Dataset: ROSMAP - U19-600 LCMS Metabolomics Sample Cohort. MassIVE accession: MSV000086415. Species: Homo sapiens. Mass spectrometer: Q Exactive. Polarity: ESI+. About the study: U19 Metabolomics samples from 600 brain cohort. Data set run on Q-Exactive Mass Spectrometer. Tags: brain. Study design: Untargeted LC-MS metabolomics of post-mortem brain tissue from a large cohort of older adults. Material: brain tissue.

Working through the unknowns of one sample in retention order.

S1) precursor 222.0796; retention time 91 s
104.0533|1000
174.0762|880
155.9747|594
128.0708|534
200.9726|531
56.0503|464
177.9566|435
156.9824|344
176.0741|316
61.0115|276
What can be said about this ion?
Tentatively N-lactoyl-Methionine, CSCCC(NC(=O)C(C)O)C(=O)O or a related isomer (C8H15NO4S, [M+H]+). Class: Carboxylic acids and derivatives. Confidence 0.51.
Ranked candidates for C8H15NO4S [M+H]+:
- N-lactoyl-Methionine, CSCCC(NC(=O)C(C)O)C(=O)O 35%
- not listed 65%
Fragment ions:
- 176.0741 C7H14NO2S+
- 174.0762 C7H12NO4+
- 128.0708 C6H10NO2+
- 104.0533 C4H10NS+
- 61.0115 C2H5S+
- 56.0503 C3H6N+

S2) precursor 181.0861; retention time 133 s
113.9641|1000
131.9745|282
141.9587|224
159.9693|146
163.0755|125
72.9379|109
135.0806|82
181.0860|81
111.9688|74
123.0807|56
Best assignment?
Tentative composition C10H13O3+. Some main peaks are unassigned, so the spectrum may be mixed.

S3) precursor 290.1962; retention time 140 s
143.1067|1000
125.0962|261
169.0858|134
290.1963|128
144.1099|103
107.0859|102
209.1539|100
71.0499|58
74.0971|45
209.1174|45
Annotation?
Likely formula C14H24O5 ([M+NH4]+, ion C14H28NO5+). Confidence 0.77.
Fragment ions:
- 290.1963 C14H28NO5+ (precursor)
- 209.1539 C13H21O2+
- 209.1174 C12H17O3+
- 143.1067 C8H15O2+
- 125.0962 C8H13O+
- 107.0859 C8H11+
- 71.0499 C4H7O+

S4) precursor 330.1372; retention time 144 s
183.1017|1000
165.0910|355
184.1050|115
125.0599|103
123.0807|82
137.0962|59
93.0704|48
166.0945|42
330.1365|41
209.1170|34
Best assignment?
Tentative formulas, best first: C15H24NO5S+, score 0.76. The first would be C15H23NO5S as [M+H]+. If C15H24NO5S+: fragment formulas: 183.1017 C10H15O3+, 165.0910 C10H13O2+, 137.0962 C9H13O+, 125.0599 C7H9O2+, 123.0807 C8H11O+, 93.0704 C7H9+.

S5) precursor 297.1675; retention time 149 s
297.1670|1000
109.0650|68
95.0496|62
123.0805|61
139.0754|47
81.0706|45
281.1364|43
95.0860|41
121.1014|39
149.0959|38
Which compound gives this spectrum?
Tentative composition C14H26NaO5+. This spectrum alone may not be enough to confirm it. Confidence 0.74.
Fragment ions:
- 297.1670 C14H26NaO5+ (precursor)
- 281.1364 C13H22NaO5+
- 149.0959 C10H13O+
- 139.0754 C8H11O2+
- 123.0805 C8H11O+
- 121.1014 C9H13+
- 109.0650 C7H9O+
- 95.0860 C7H11+
- 95.0496 C6H7O+
- 81.0706 C6H9+

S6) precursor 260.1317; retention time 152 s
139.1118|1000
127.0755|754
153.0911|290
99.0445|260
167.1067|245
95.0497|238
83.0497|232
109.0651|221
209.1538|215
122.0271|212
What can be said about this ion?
Likely formula C12H21NO3S ([M+H]+, ion C12H22NO3S+). Class: Carboxylic acids and derivatives. Confidence 0.78.
Fragment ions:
- 167.1067 C10H15O2+
- 153.0911 C9H13O2+
- 139.1118 C9H15O+
- 127.0755 C7H11O2+
- 122.0271 C3H8NO2S+
- 109.0651 C7H9O+
- 99.0445 C5H7O2+
- 95.0497 C6H7O+
- 83.0497 C5H7O+

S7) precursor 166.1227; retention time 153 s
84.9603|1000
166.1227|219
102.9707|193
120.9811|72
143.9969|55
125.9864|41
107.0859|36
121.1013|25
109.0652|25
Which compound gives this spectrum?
Tentative composition C10H16NO+. Some main peaks are unassigned, so the spectrum may be mixed.

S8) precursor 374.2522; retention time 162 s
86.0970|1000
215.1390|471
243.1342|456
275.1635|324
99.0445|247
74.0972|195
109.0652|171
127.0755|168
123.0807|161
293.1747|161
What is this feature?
Small ions: 127.0755 C7H11O2+, 123.0807 C8H11O+, 109.0652 C7H9O+, 99.0445 C5H7O2+, 86.0970 C5H12N+. Often a marker: 86.0970 (leucine or isoleucine immonium); isomers are possible.

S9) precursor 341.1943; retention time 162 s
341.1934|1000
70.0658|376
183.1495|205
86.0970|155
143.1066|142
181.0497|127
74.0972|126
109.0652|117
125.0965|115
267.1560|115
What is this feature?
Small ions: 143.1066 C8H15O2+, 125.0965 C8H13O+, 109.0652 C7H9O+, 86.0970 C5H12N+. Often a marker: 86.0970 (leucine or isoleucine immonium); isomers are possible.

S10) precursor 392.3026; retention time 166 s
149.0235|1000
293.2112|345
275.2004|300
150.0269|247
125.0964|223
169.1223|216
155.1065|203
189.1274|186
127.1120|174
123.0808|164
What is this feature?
Small ions: 169.1223 C10H17O2+, 149.0235 C8H5O3+, 127.1120 C8H15O+, 125.0964 C8H13O+, 123.0808 C8H11O+. Often a marker: 149.0235 (phthalate); isomers are possible.

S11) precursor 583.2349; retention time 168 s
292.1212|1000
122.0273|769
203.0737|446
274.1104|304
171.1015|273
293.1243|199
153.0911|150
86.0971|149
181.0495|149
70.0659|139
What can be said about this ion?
Tentative composition C24H43N2O10S2+. Another ion of the same compound would help confirm this. Confidence 0.70.
Fragment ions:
- 274.1104 C18H14N2O+•
- 203.0737 C9H15O3S+
- 181.0495 C9H9O4+
- 171.1015 C9H15O3+
- 153.0911 C9H13O2+
- 122.0273 C3H8NO2S+
- 86.0971 C5H12N+
- 70.0659 C4H8N+

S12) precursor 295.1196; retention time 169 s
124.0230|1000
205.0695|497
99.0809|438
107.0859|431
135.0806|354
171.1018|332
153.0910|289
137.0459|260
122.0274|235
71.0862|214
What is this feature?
Small ions: 171.1018 C9H15O3+, 137.0459 C5H5N4O+, 135.0806 C9H11O+, 107.0859 C8H11+, 99.0809 C6H11O+.

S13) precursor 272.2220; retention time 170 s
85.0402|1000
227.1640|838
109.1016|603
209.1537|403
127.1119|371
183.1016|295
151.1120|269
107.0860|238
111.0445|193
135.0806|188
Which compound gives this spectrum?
Likely formula C15H26O3 ([M+NH4]+, ion C15H30NO3+). Confidence 0.77.
Fragment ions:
- 227.1640 C13H23O3+
- 209.1537 C13H21O2+
- 135.0806 C9H11O+
- 127.1119 C8H15O+
- 111.0445 C6H7O2+
- 109.1016 C8H13+
- 107.0860 C8H11+

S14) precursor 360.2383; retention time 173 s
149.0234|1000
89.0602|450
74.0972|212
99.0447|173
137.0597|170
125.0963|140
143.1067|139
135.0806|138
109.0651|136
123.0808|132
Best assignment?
Tentative composition C18H34NO6+. Confidence 0.57.
Fragment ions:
- 149.0234 C8H5O3+
- 143.1067 C8H15O2+
- 137.0597 C8H9O2+
- 135.0806 C9H11O+
- 125.0963 C8H13O+
- 123.0808 C8H11O+
- 109.0651 C7H9O+
- 99.0447 C5H7O2+
- 89.0602 C4H9O2+
- 74.0972 C4H12N+

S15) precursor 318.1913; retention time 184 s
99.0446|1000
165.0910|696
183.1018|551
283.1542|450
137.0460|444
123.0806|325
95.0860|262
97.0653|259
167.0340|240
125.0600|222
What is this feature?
Likely formula C15H24O6 ([M+NH4]+, ion C15H28NO6+). Confidence 0.90.
Fragment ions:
- 283.1542 C15H23O5+
- 183.1018 C10H15O3+
- 167.0340 C8H7O4+
- 165.0910 C10H13O2+
- 125.0600 C7H9O2+
- 123.0806 C8H11O+
- 99.0446 C5H7O2+
- 97.0653 C6H9O+
- 95.0860 C7H11+

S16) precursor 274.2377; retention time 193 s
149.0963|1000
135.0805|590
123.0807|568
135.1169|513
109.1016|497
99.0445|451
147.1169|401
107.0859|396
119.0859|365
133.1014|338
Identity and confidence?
Tentative formulas, best first: C15H32NO3+, score 0.87. If C15H32NO3+: fragments: 149.0963 C10H13O+, 147.1169 C11H15+, 135.1169 C10H15+, 135.0805 C9H11O+, 133.1014 C10H13+, 123.0807 C8H11O+, 119.0859 C9H11+, 109.1016 C8H13+, 107.0859 C8H11+, 99.0445 C5H7O2+.

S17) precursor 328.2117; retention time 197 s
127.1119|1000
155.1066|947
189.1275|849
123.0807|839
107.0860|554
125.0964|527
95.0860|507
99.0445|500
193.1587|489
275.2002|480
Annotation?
Tentative composition C17H30NO5+. This scan alone may not settle the call. Confidence 0.83.
Fragment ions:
- 193.1587 C13H21O+
- 155.1066 C9H15O2+
- 127.1119 C8H15O+
- 125.0964 C8H13O+
- 123.0807 C8H11O+
- 107.0860 C8H11+
- 99.0445 C5H7O2+
- 95.0860 C7H11+

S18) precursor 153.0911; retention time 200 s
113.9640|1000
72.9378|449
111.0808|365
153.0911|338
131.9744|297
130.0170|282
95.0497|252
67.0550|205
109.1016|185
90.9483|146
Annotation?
Likely formula C9H12O2 ([M+H]+, ion C9H13O2+). Some main peaks are unassigned, so the spectrum may be mixed.

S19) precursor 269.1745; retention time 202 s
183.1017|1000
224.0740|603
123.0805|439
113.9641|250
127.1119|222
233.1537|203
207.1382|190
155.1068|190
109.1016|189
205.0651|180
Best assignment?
Likely formula C15H24O4 ([M+H]+, ion C15H25O4+). Confidence 0.78.
Fragment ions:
- 233.1537 C15H21O2+
- 207.1382 C13H19O2+
- 183.1017 C10H15O3+
- 155.1068 C9H15O2+
- 127.1119 C8H15O+
- 123.0805 C8H11O+
- 109.1016 C8H13+

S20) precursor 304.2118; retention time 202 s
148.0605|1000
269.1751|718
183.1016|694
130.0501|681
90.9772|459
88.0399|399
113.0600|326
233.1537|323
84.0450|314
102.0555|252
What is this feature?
Tentative composition C15H30NO5+. Confidence 0.69.
Fragment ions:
- 269.1751 C15H25O4+
- 233.1537 C15H21O2+
- 113.0600 C6H9O2+

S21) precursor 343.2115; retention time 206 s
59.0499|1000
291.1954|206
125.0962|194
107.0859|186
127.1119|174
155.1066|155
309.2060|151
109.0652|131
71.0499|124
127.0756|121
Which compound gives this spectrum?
Tentative composition C18H31O6+. Confidence 0.78.
Fragment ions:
- 155.1066 C9H15O2+
- 127.1119 C8H15O+
- 127.0756 C7H11O2+
- 125.0962 C8H13O+
- 109.0652 C7H9O+
- 107.0859 C8H11+
- 71.0499 C4H7O+
- 59.0499 C3H7O+

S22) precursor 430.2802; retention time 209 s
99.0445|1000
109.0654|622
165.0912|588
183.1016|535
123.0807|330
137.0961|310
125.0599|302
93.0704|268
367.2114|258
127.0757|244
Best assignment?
Tentative composition C22H40NO7+. This spectrum alone may not be enough to confirm it. Confidence 0.61.
Fragment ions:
- 367.2114 C20H31O6+
- 183.1016 C10H15O3+
- 165.0912 C10H13O2+
- 137.0961 C9H13O+
- 127.0757 C7H11O2+
- 125.0599 C7H9O2+
- 123.0807 C8H11O+
- 109.0654 C7H9O+
- 99.0445 C5H7O2+
- 93.0704 C7H9+

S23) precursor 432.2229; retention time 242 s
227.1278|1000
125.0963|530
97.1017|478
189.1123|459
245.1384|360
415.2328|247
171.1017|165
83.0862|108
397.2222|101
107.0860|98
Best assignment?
Likely formula C20H30O9 ([M+NH4]+, ion C20H34NO9+). This scan alone may not settle the call. Confidence 0.91.
Fragment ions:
- 245.1384 C12H21O5+
- 227.1278 C12H19O4+
- 189.1123 C9H17O4+
- 171.1017 C9H15O3+
- 125.0963 C8H13O+
- 107.0860 C8H11+
- 97.1017 C7H13+
- 83.0862 C6H11+

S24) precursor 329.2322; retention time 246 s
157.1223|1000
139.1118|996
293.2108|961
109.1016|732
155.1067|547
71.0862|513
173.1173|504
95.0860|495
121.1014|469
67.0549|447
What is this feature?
Likely formula C18H32O5 ([M+H]+, ion C18H33O5+). Confidence 0.82.
Fragment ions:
- 173.1173 C9H17O3+
- 157.1223 C9H17O2+
- 155.1067 C9H15O2+
- 139.1118 C9H15O+
- 121.1014 C9H13+
- 109.1016 C8H13+
- 95.0860 C7H11+
- 71.0862 C5H11+
- 67.0549 C5H7+

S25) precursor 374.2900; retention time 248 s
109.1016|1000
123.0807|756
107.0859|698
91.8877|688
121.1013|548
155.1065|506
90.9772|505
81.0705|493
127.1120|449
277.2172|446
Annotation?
Tentative composition C20H40NO5+. Confidence 0.66.
Fragment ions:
- 277.2172 C18H29O2+
- 155.1065 C9H15O2+
- 127.1120 C8H15O+
- 123.0807 C8H11O+
- 121.1013 C9H13+
- 109.1016 C8H13+
- 107.0859 C8H11+
- 81.0705 C6H9+

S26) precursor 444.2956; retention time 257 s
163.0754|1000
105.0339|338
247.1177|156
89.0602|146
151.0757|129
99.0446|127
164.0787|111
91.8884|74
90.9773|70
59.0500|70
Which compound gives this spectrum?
Tentative composition C23H42NO7+. Confidence 0.51.
Fragment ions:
- 247.1177 C11H19O6+
- 163.0754 C10H11O2+
- 151.0757 C9H11O2+
- 105.0339 C7H5O+
- 99.0446 C5H7O2+
- 89.0602 C4H9O2+
- 59.0500 C3H7O+

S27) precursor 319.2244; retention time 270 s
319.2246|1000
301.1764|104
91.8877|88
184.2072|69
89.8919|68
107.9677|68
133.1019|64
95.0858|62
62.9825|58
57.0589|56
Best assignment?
The ion is C18H32NaO3+. Another ion of the same compound would help confirm this.

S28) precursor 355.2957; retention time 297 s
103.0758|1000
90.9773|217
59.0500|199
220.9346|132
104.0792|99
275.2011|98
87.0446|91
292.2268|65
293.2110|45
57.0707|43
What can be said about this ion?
Tentative composition C20H39N2O3+. Another ion of the same compound would help confirm this. Confidence 0.88.
Fragment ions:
- 103.0758 C5H11O2+
- 87.0446 C4H7O2+
- 59.0500 C3H7O+
- 57.0707 C4H9+

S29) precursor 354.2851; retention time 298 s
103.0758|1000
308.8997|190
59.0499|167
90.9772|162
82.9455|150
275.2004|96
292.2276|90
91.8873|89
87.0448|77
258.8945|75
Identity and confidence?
[M+NH4]+ of C17H36O6; best candidate, uncertain: CCCCOCCOCCOCOCCOCCOCCCC. This scan alone may not settle the call. Confidence 0.56.
Ranked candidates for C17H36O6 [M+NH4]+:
- CCCCOCCOCCOCOCCOCCOCCCC 56%
- not listed 44%
Fragment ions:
- 103.0758 C5H11O2+
- 87.0448 C4H7O2+
- 59.0499 C3H7O+

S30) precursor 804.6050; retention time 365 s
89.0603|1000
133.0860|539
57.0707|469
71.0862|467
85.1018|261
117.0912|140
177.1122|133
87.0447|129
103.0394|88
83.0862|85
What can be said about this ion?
Tentatively CCCCCCCCCCCCCCOCCOCCOCCOCCOCCOCCOCCOCCOCCOCCOCCOCCOCCO or a related isomer (C40H82O14, [M+NH4]+). Confidence 0.51.
Ranked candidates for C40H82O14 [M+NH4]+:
- CCCCCCCCCCCCCCOCCOCCOCCOCCOCCOCCOCCOCCOCCOCCOCCOCCOCCO 51%
- not listed 49%
Fragment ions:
- 177.1122 C8H17O4+
- 133.0860 C6H13O3+
- 117.0912 C6H13O2+
- 103.0394 C4H7O3+
- 89.0603 C4H9O2+
- 87.0447 C4H7O2+
- 85.1018 C6H13+
- 83.0862 C6H11+
- 71.0862 C5H11+
- 57.0707 C4H9+

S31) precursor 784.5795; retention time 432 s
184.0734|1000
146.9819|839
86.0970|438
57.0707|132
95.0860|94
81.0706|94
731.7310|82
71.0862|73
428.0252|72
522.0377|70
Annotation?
Small ions: 95.0860 C7H11+, 86.0970 C5H12N+.

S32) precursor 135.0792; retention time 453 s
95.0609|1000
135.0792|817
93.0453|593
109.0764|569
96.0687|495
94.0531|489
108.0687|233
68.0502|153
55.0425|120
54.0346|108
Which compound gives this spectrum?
Losses from the precursor: HCN to 108.0687. Small ions: 95.0609 C5H7N2+, 93.0453 C5H5N2+.

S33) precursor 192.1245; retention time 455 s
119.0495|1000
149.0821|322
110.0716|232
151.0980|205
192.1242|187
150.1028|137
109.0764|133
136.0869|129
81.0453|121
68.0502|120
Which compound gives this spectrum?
Tentative composition C9H14N5+. Confidence 0.88.
Fragment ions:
- 192.1242 C9H14N5+ (precursor)
- 151.0980 C7H11N4+
- 150.1028 C8H12N3+
- 149.0821 C7H9N4+
- 136.0869 C7H10N3+
- 110.0716 C5H8N3+
- 109.0764 C6H9N2+
- 81.0453 C4H5N2+
- 68.0502 C4H6N+

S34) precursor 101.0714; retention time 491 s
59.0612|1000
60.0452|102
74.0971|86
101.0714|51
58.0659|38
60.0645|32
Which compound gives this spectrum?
Likely formula C4H8N2O ([M+H]+, ion C4H9N2O+). Confidence 0.78.
Ranked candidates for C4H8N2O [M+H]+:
- N-(1-aminoethenyl)acetamide, C=C(N)NC(C)=O 19%
- N-(methyliminomethyl)acetamide, CN=CNC(C)=O 7%
- not listed 74%
Fragment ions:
- 101.0714 C4H9N2O+ (precursor)
- 60.0452 C2H6NO+
- 59.0612 C2H7N2+
